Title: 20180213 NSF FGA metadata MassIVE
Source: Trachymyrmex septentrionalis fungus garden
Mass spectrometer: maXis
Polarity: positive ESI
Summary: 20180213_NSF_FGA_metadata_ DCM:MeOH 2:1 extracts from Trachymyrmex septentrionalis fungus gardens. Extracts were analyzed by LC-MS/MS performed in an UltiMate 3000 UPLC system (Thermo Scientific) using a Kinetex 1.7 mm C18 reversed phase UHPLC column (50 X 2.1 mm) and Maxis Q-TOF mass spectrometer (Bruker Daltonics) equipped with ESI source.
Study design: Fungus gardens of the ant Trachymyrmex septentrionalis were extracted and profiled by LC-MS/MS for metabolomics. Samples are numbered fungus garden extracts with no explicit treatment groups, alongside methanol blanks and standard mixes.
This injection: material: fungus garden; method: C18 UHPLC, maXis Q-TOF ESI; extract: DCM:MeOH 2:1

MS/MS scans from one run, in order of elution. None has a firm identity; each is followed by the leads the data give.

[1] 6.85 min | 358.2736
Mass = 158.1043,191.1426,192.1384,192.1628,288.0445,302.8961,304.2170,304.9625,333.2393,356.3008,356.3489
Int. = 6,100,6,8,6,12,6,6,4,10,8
ann = -,C13H19O+,C12H18NO+,-,-,-,-,-,-,-,-
Annotation?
Tentative composition C23H36NO2+. Class: Benzene and substituted derivatives.

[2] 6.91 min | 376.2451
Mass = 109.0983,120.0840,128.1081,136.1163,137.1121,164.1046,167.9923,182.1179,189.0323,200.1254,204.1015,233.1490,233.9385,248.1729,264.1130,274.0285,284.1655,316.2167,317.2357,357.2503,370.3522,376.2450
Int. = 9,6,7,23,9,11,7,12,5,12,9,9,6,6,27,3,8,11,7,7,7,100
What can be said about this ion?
Tentative composition C20H35NNaO4+. Another ion of the same compound would help confirm this.

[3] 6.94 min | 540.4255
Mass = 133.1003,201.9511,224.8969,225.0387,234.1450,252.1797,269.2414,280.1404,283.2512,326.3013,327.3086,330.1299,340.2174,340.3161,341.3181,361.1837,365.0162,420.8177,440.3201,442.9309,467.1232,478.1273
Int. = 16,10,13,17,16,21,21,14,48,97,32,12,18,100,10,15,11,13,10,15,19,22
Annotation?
Tentative composition C31H58NO6+.

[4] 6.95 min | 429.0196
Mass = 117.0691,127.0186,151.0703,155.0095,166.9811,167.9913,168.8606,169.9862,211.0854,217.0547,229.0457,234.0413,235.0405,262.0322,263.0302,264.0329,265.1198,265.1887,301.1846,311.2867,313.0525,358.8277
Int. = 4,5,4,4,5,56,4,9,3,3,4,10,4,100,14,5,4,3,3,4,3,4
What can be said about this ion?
Formula candidates: C10H15N4O11P2+ (score 0.13, explains 83%).

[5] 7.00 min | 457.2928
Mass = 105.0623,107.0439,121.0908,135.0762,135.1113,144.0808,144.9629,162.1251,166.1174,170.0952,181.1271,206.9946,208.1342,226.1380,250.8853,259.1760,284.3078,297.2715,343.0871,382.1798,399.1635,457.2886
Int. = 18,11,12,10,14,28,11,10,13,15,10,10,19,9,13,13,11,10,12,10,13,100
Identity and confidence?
By mass alone: 144.0808 C10H10N+, 135.1113 C5H15N2O2+.

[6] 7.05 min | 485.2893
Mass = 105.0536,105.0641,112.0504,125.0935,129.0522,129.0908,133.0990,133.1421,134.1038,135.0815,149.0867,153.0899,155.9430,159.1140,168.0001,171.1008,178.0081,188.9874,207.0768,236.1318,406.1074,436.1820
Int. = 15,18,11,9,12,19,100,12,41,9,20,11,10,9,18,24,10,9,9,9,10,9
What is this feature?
The ion is C29H41O6+. This scan alone may not settle the call. Much of the strong signal is not assigned to this ion.

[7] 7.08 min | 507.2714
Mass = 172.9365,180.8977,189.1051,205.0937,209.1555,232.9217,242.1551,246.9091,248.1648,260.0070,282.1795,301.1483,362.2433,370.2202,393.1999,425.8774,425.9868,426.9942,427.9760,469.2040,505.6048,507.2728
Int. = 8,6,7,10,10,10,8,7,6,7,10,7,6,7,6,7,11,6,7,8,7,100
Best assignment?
Tentative composition C29H40NaO6+. Another ion of the same compound would help confirm this.

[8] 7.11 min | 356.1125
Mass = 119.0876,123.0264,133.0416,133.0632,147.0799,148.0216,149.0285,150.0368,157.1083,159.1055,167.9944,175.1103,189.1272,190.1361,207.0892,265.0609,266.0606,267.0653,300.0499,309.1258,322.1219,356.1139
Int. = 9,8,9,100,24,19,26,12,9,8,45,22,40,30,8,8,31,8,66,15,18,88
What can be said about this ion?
Neutral losses: C4H8 to 300.0499.

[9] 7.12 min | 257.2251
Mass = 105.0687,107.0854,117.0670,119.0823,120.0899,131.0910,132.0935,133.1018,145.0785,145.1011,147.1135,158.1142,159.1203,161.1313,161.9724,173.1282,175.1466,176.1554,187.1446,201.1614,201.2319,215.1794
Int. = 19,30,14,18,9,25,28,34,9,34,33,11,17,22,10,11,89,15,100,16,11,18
ann = C8H9+,C8H11+,-,-,-,-,-,C10H13+,-,C11H13+,-,-,-,C12H17+ loss of C7H12,-,-,C13H19+ loss of C6H10,-,-,-,-,C16H23+ loss of C3H6
What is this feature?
Tentative composition C19H29+.

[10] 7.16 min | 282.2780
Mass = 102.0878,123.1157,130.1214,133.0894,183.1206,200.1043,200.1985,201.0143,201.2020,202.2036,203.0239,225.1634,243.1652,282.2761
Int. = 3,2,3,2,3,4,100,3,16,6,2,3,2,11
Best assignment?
Tentative composition C18H36NO+. This scan alone may not settle the call. Much of the strong signal is not assigned to this ion.

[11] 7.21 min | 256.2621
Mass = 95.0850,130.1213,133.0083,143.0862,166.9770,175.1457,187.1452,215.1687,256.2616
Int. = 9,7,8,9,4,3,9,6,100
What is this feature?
Tentative composition C16H34NO+. This scan alone may not settle the call.

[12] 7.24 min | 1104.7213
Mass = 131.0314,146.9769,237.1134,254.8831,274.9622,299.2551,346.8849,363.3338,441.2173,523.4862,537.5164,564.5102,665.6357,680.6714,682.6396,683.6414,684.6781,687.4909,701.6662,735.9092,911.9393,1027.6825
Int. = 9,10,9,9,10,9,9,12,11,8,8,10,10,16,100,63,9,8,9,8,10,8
ann = -,-,C13H17O4+,-,CH8O14P+,C18H35O3+,-,-,-,-,-,-,-,-,-,-,-,-,-,-,-,-
Annotation?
Tentative composition C54H107NO19P+. This scan alone may not settle the call.
Structure candidates for C54H106NO19P [M+H]+, most likely first: MIPC-D (C24), CCCCCCCCCCCCCCCCCCCCCC(O)C(O)C(=O)NC(COP(=O)(O)OC1C(O)C(O)C(O)C(O)C1OC1OC(CO)C(O)C(O)C1O)C(O)C(O)CCCCCCCCCCCCCC (23%); none of these (77%)

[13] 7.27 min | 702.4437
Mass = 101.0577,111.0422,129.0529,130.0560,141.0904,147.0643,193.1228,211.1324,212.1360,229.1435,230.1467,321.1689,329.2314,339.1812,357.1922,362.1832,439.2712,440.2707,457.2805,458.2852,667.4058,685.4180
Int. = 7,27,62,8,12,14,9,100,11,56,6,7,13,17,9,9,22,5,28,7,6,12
ann = -,-,C6H9O3+,-,C8H13O2+,C6H11O4+,C12H17O2+,C12H19O3+,-,C12H21O4+,-,C18H25O5+,C18H33O5+,C18H27O6+,-,C16H28NO8+,C24H39O7+,-,C24H41O8+,-,C36H59O11+ loss of H2O + NH3,C36H61O12+ loss of NH3
Which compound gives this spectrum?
Likely formula C36H60O12 ([M+NH4]+, ion C36H64NO12+).

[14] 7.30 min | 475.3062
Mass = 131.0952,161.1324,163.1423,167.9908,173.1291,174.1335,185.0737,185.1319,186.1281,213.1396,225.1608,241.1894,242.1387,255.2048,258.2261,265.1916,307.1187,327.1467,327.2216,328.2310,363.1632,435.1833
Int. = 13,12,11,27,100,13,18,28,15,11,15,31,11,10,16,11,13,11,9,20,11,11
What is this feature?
Tentative composition C28H43O6+. Another ion of the same compound would help confirm this. Much of the strong signal is not assigned to this ion.

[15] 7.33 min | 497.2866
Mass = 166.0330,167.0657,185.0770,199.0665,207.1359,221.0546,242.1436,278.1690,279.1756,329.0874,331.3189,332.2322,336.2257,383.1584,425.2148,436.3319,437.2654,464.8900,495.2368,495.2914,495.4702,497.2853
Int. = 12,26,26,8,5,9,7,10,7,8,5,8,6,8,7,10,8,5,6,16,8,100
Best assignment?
Tentative composition C28H42NaO6+. Another ion of the same compound would help confirm this.
